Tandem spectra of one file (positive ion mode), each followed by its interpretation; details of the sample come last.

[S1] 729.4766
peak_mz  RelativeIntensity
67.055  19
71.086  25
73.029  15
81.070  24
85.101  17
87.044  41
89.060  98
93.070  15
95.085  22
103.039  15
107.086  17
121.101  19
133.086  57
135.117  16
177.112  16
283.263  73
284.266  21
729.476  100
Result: Likely formula C37H70O12 ([M+Na]+, ion C37H70NaO12+). Another ion of the same compound would help confirm this. Confidence 0.75. tR 469 s.
Fragment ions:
729.476: C37H70NaO12+ (precursor)
283.263: C18H35O2+
177.112: C8H17O4+
135.117: C10H15+
121.101: C9H13+
107.086: C8H11+
103.039: C4H7O3+
95.085: C7H11+
93.070: C7H9+
89.060: C4H9O2+
87.044: C4H7O2+
85.101: C6H13+
81.070: C6H9+
73.029: C3H5O2+
71.086: C5H11+
67.055: C5H7+

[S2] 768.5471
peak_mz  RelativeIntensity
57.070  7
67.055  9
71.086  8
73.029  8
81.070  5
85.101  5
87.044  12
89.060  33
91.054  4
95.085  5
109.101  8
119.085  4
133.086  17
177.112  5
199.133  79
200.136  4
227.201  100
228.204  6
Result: Likely formula C39H74O13 ([M+NH4]+, ion C39H78NO13+). Confidence 0.81. tR 467 s.
Fragment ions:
227.201: C14H27O2+
199.133: C11H19O3+
177.112: C8H17O4+
119.085: C9H11+
109.101: C8H13+
95.085: C7H11+
91.054: C7H7+
89.060: C4H9O2+
87.044: C4H7O2+
85.101: C6H13+
81.070: C6H9+
73.029: C3H5O2+
71.086: C5H11+
67.055: C5H7+
57.070: C4H9+

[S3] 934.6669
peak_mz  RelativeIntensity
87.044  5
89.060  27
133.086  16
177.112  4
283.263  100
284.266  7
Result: [M+NH4]+ of C46H92O17; probably CCCCCCCCCCCCCCCC(=O)OCCOCCOCCOCCOCCOCCOCCOCCOCCOCCOCCOCCOCCOCCOCCO or a near isomer. Class: Fatty Acyls. Confidence 0.71. tR 466 s.
Candidates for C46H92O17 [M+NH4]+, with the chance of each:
CCCCCCCCCCCCCCCC(=O)OCCOCCOCCOCCOCCOCCOCCOCCOCCOCCOCCOCCOCCOCCOCCO (0.71)
none of these (0.29)
Fragment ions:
283.263: C18H35O2+
89.060: C4H9O2+
87.044: C4H7O2+

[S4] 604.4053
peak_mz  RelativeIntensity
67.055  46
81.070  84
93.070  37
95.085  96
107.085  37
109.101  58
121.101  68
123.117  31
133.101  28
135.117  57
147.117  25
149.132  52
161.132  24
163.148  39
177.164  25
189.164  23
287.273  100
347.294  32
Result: Tentative composition C31H58NO10+. Confidence 0.56. tR 456 s.
Fragment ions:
347.294: C23H39O2+
287.273: C21H35+
189.164: C14H21+
177.164: C13H21+
163.148: C12H19+
161.132: C12H17+
149.132: C11H17+
147.117: C11H15+
135.117: C10H15+
123.117: C9H15+
121.101: C9H13+
109.101: C8H13+
107.085: C8H11+
95.085: C7H11+
93.070: C7H9+
81.070: C6H9+
67.055: C5H7+

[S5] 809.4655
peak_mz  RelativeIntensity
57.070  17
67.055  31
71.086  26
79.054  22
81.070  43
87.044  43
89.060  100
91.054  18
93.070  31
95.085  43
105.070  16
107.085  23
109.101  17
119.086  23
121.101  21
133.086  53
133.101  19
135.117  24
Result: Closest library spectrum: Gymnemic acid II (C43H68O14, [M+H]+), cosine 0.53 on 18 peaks; too weak to name it. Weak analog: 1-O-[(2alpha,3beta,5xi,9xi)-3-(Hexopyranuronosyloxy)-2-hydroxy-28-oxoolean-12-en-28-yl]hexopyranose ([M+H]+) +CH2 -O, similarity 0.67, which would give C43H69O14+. No confident formula. Fragments with one fitting formula: 135.117 C10H15+, 121.101 C9H13+, 119.086 C9H11+, 109.101 C8H13+, 107.085 C8H11+, 105.070 C8H9+, 95.085 C7H11+, 93.070 C7H9+, 91.054 C7H7+, 89.060 C4H9O2+, 87.044 C4H7O2+, 81.070 C6H9+, 79.054 C6H7+, 71.086 C5H11+, 67.055 C5H7+, 57.070 C4H9+. Possible markers: 91.054 (benzyl or tropylium), 89.060 (polyethylene glycol unit). tR 464 s.

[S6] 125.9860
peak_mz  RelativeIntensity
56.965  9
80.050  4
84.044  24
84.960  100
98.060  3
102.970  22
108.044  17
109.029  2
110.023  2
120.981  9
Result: Reads as calcium adduct ion (CaC3H4NO2+). Confidence 0.65. tR 455 s.

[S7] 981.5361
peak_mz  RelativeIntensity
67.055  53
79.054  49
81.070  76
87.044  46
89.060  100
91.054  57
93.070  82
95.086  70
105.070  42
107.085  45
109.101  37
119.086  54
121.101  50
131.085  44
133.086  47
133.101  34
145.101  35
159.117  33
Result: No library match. No confident formula. Fragments with one fitting formula: 159.117 C12H15+, 145.101 C11H13+, 131.085 C10H11+, 121.101 C9H13+, 119.086 C9H11+, 109.101 C8H13+, 107.085 C8H11+, 105.070 C8H9+, 95.086 C7H11+, 93.070 C7H9+, 91.054 C7H7+, 89.060 C4H9O2+, 87.044 C4H7O2+, 81.070 C6H9+, 79.054 C6H7+, 67.055 C5H7+. Possible markers: 91.054 (benzyl or tropylium), 89.060 (polyethylene glycol unit). tR 467 s.

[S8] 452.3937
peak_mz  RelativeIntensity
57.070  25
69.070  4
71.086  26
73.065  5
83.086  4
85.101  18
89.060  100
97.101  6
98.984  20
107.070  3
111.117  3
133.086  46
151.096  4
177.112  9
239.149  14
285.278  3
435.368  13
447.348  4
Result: Tentatively CCCCCCCCCCCCCCOCCOCCOCCOCCOCCO or a related isomer (C24H50O6, [M+NH4]+). Class: Organooxygen compounds. Confidence 0.55. tR 461 s.
Candidates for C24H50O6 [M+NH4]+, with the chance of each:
CCCCCCCCCCCCCCOCCOCCOCCOCCOCCO (0.55)
none of these (0.45)
Fragment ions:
435.368: C24H51O6+
239.149: C10H23O6+
151.096: C6H15O4+
97.101: C7H13+
85.101: C6H13+
83.086: C6H11+
73.065: C4H9O+
71.086: C5H11+
57.070: C4H9+

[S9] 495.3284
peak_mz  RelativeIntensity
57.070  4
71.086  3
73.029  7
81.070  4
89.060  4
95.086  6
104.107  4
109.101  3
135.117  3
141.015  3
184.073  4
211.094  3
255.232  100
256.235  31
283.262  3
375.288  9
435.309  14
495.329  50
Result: Likely formula C26H48O7 ([M+Na]+, ion C26H48NaO7+). This scan alone may not settle the call. Confidence 0.90. tR 468 s.
Fragment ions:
495.329: C26H48NaO7+ (precursor)
255.232: C16H31O2+
95.086: C7H11+
81.070: C6H9+
73.029: C3H5O2+

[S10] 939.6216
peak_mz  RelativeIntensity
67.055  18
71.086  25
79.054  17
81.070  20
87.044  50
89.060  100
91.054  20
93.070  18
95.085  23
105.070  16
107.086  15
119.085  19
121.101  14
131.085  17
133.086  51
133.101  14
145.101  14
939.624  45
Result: Tentatively CCCCCCCCCCCCCCCC(=O)OCCOCCOCCOCCOCCOCCOCCOCCOCCOCCOCCOCCOCCOCCOCCO or a related isomer (C46H92O17, [M+Na]+). Class: Fatty Acyls. Another ion of the same compound would help confirm this. Confidence 0.66. tR 466 s.
Fragment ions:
939.624: C46H92NaO17+ (precursor)
145.101: C11H13+
131.085: C10H11+
121.101: C9H13+
119.085: C9H11+
107.086: C8H11+
105.070: C8H9+
95.085: C7H11+
93.070: C7H9+
91.054: C7H7+
89.060: C4H9O2+
87.044: C4H7O2+
81.070: C6H9+
79.054: C6H7+
71.086: C5H11+
67.055: C5H7+

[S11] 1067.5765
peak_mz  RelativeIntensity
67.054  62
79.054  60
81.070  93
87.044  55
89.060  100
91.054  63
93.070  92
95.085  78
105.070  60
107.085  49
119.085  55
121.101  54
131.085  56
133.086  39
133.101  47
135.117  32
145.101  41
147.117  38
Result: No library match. No confident formula. Fragments with one fitting formula: 147.117 C11H15+, 145.101 C11H13+, 135.117 C10H15+, 131.085 C10H11+, 121.101 C9H13+, 119.085 C9H11+, 107.085 C8H11+, 105.070 C8H9+, 95.085 C7H11+, 93.070 C7H9+, 91.054 C7H7+, 89.060 C4H9O2+, 87.044 C4H7O2+, 81.070 C6H9+, 79.054 C6H7+, 67.054 C5H7+. Possible markers: 91.054 (benzyl or tropylium), 89.060 (polyethylene glycol unit). tR 469 s.

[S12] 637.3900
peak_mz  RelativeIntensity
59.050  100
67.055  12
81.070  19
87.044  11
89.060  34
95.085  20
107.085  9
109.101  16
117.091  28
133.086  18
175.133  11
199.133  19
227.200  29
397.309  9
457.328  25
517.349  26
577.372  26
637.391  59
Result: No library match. Tentative formulas, best first: C30H57N2O12+, score 0.13. Precursor loses C6H12O6 to 457.328. Fragments with one fitting formula: 117.091 C6H13O2+, 109.101 C8H13+, 107.085 C8H11+, 95.085 C7H11+, 89.060 C4H9O2+, 87.044 C4H7O2+, 81.070 C6H9+, 67.055 C5H7+, 59.050 C3H7O+. Possible markers: 89.060 (polyethylene glycol unit). tR 471 s.

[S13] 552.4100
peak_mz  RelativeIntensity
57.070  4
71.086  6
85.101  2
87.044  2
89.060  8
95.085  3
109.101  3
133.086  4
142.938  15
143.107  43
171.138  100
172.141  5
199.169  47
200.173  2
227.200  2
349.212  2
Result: Tentatively CCCCCCCC(=O)OCCOCCOCCOCCOCCOCCOC(=O)CCCCCCC or a related isomer (C28H54O9, [M+NH4]+). Confidence 0.51. tR 459 s.
Candidates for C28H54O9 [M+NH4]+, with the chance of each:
CCCCCCCC(=O)OCCOCCOCCOCCOCCOCCOC(=O)CCCCCCC (0.42)
CCCCCCCCCC(=O)OCCOCCOCCOCCOCCOCCOC(=O)CCCCC (0.30)
CCCCCCCC(=O)OCCOCCOCCOCCOCCOCCOC(=O)C(CC)CCCC (0.05)
none of these (0.23)
Fragment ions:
199.169: C12H23O2+
171.138: C10H19O2+
143.107: C8H15O2+
89.060: C4H9O2+
71.086: C5H11+
57.070: C4H9+

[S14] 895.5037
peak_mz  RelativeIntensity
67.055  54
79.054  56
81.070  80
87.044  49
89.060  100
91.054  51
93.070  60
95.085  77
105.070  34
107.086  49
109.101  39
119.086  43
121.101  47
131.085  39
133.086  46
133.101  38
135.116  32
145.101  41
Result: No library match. No confident formula. Fragments with one fitting formula: 145.101 C11H13+, 135.116 C10H15+, 131.085 C10H11+, 121.101 C9H13+, 119.086 C9H11+, 109.101 C8H13+, 107.086 C8H11+, 105.070 C8H9+, 95.085 C7H11+, 93.070 C7H9+, 91.054 C7H7+, 89.060 C4H9O2+, 87.044 C4H7O2+, 81.070 C6H9+, 79.054 C6H7+, 67.055 C5H7+. Possible markers: 91.054 (benzyl or tropylium), 89.060 (polyethylene glycol unit). tR 470 s.

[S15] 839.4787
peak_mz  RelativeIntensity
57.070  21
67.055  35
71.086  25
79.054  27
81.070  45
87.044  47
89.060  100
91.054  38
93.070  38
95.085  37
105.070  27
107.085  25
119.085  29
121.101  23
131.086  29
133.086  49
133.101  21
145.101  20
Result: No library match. No confident formula. Fragments with one fitting formula: 145.101 C11H13+, 131.086 C10H11+, 121.101 C9H13+, 119.085 C9H11+, 107.085 C8H11+, 105.070 C8H9+, 95.085 C7H11+, 93.070 C7H9+, 91.054 C7H7+, 89.060 C4H9O2+, 87.044 C4H7O2+, 81.070 C6H9+, 79.054 C6H7+, 71.086 C5H11+, 67.055 C5H7+, 57.070 C4H9+. Possible markers: 91.054 (benzyl or tropylium), 89.060 (polyethylene glycol unit). tR 461 s.

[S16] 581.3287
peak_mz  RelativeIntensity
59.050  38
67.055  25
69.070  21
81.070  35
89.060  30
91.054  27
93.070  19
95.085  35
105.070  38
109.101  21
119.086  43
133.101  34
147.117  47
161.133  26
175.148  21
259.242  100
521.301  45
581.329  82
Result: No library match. No confident formula. Fragments with one fitting formula: 161.133 C12H17+, 147.117 C11H15+, 119.086 C9H11+, 109.101 C8H13+, 105.070 C8H9+, 95.085 C7H11+, 93.070 C7H9+, 91.054 C7H7+, 89.060 C4H9O2+, 81.070 C6H9+, 69.070 C5H9+, 67.055 C5H7+, 59.050 C3H7O+. Possible markers: 91.054 (benzyl or tropylium), 89.060 (polyethylene glycol unit). tR 456 s.

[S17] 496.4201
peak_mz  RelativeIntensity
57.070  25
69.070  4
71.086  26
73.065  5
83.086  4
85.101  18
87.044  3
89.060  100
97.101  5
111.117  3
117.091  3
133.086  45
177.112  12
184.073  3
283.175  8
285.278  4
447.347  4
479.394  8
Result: Tentatively 3,6,9,12,15,18-Hexaoxadotriacontan-1-ol, CCCCCCCCCCCCCCOCCOCCOCCOCCOCCOCCO or a related isomer (C26H54O7, [M+NH4]+). Confidence 0.58. tR 459 s.
Candidates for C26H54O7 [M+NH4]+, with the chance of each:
3,6,9,12,15,18-Hexaoxadotriacontan-1-ol, CCCCCCCCCCCCCCOCCOCCOCCOCCOCCOCCO (0.58)
none of these (0.42)
Fragment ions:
479.394: C26H55O7+
283.175: C12H27O7+
97.101: C7H13+
85.101: C6H13+
73.065: C4H9O+
71.086: C5H11+
57.070: C4H9+

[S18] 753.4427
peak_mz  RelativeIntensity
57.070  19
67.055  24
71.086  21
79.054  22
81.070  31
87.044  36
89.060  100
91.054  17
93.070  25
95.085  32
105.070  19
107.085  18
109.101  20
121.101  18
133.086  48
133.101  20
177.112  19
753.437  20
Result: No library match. Tentative formulas, best first: C40H65O13+, score 0.51. If right, neutral C40H64O13, [M+H]+. If C40H65O13+: fragments: 177.112 C8H17O4+, 121.101 C9H13+, 109.101 C8H13+, 107.085 C8H11+, 105.070 C8H9+, 95.085 C7H11+, 93.070 C7H9+, 91.054 C7H7+, 89.060 C4H9O2+, 87.044 C4H7O2+, 81.070 C6H9+, 79.054 C6H7+, 71.086 C5H11+, 67.055 C5H7+, 57.070 C4H9+. tR 457 s.

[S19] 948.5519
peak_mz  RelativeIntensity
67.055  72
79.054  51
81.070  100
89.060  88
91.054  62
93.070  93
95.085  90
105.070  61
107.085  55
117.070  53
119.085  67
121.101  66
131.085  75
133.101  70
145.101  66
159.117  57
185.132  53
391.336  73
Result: Tentative composition C47H82NO18+. Confidence 0.81. tR 460 s.
Fragment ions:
391.336: C29H43+
185.132: C14H17+
159.117: C12H15+
145.101: C11H13+
131.085: C10H11+
121.101: C9H13+
119.085: C9H11+
117.070: C9H9+
107.085: C8H11+
105.070: C8H9+
95.085: C7H11+
93.070: C7H9+
91.054: C7H7+
89.060: C4H9O2+
81.070: C6H9+
79.054: C6H7+
67.055: C5H7+

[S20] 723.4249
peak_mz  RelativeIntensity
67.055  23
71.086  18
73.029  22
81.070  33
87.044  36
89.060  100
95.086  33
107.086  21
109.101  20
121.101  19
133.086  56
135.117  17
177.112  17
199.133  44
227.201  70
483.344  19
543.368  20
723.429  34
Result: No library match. No confident formula. Fragments with one fitting formula: 135.117 C10H15+, 121.101 C9H13+, 109.101 C8H13+, 107.086 C8H11+, 95.086 C7H11+, 89.060 C4H9O2+, 87.044 C4H7O2+, 81.070 C6H9+, 73.029 C3H5O2+, 71.086 C5H11+, 67.055 C5H7+. Possible markers: 89.060 (polyethylene glycol unit). tR 465 s.

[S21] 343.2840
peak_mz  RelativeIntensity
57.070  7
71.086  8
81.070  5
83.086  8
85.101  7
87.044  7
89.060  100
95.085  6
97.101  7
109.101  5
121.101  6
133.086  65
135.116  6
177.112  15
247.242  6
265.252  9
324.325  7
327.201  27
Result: Tentatively 9-acetyloxyoctadecanoic acid, CCCCCCCCCC(CCCCCCCC(=O)O)OC(C)=O or a related isomer (C20H38O4, [M+H]+). Confidence 0.51. tR 462 s.
Candidates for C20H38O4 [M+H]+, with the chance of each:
9-acetyloxyoctadecanoic acid, CCCCCCCCCC(CCCCCCCC(=O)O)OC(C)=O (0.10)
10-acetyloxyoctadecanoic acid, CCCCCCCCC(CCCCCCCCC(=O)O)OC(C)=O (0.05)
8-acetyloxyoctadecanoic acid, CCCCCCCCCCC(CCCCCCC(=O)O)OC(C)=O (0.04)
none of these (0.81)
Fragment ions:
265.252: C18H33O+
247.242: C18H31+
135.116: C10H15+
121.101: C9H13+
109.101: C8H13+
97.101: C7H13+
95.085: C7H11+
87.044: C4H7O2+
85.101: C6H13+
83.086: C6H11+
81.070: C6H9+
71.086: C5H11+
57.070: C4H9+

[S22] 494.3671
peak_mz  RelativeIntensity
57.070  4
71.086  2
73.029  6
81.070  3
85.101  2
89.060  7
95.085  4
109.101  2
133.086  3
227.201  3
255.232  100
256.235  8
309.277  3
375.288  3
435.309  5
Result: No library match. Tentative formulas, best first: C25H52NO8+, score 0.42; C29H52NO3S+, score 0.10. Fragments with one fitting formula: 89.060 C4H9O2+, 73.029 C3H5O2+. tR 470 s.

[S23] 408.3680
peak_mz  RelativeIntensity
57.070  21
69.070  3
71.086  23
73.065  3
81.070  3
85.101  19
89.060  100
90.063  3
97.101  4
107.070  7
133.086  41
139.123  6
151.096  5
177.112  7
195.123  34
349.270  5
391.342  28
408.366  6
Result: Tentatively 2-[2-[2-(2-tetradecoxyethoxy)ethoxy]ethoxy]ethanol, CCCCCCCCCCCCCCOCCOCCOCCOCCO or a related isomer (C22H46O5, [M+NH4]+). Class: Organooxygen compounds. Confidence 0.69. tR 464 s.
Candidates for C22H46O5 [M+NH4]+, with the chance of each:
2-[2-[2-(2-tetradecoxyethoxy)ethoxy]ethoxy]ethanol, CCCCCCCCCCCCCCOCCOCCOCCOCCO (0.69)
none of these (0.31)
Fragment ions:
408.366: C22H50NO5+ (precursor)
391.342: C22H47O5+
195.123: C8H19O5+
151.096: C6H15O4+
107.070: C4H11O3+
85.101: C6H13+
71.086: C5H11+
57.070: C4H9+

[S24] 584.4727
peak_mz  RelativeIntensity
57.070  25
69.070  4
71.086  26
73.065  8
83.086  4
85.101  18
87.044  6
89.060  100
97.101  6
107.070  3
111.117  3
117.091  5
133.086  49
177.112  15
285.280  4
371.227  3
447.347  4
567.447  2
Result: Tentatively CCCCCCCCCCCCCCOCCOCCOCCOCCOCCOCCOCCOCCO or a related isomer (C30H62O9, [M+NH4]+). Class: Organooxygen compounds. Confidence 0.50. tR 457 s.
Candidates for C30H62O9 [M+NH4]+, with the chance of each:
CCCCCCCCCCCCCCOCCOCCOCCOCCOCCOCCOCCOCCO (0.50)
none of these (0.50)
Fragment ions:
177.112: C8H17O4+
117.091: C6H13O2+
97.101: C7H13+
89.060: C4H9O2+
87.044: C4H7O2+
85.101: C6H13+
83.086: C6H11+
73.065: C4H9O+
71.086: C5H11+
57.070: C4H9+

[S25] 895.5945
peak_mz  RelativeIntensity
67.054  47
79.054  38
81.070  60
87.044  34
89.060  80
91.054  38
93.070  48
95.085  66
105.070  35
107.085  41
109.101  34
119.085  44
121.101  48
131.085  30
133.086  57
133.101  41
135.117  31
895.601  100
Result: Tentatively CCCCCCCCCCCCCCCC(=O)OCCOCCOCCOCCOCCOCCOCCOCCOCCOCCOCCOCCOCCOCCO or a related isomer (C44H88O16, [M+Na]+). Another ion of the same compound would help confirm this. Confidence 0.53. tR 468 s.
Fragment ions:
895.601: C44H88NaO16+ (precursor)
135.117: C10H15+
131.085: C10H11+
121.101: C9H13+
119.085: C9H11+
109.101: C8H13+
107.085: C8H11+
105.070: C8H9+
95.085: C7H11+
93.070: C7H9+
91.054: C7H7+
89.060: C4H9O2+
87.044: C4H7O2+
81.070: C6H9+
79.054: C6H7+
67.054: C5H7+

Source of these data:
Species: Homo sapiens
Mass spectrometer: Q Exactive
Study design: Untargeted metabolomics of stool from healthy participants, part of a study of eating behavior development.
This injection: material: stool; extract: ethanol-water (9:1); clinical group: healthy; method: C18 RP-UHPLC, Q Exactive, positive mode
Study: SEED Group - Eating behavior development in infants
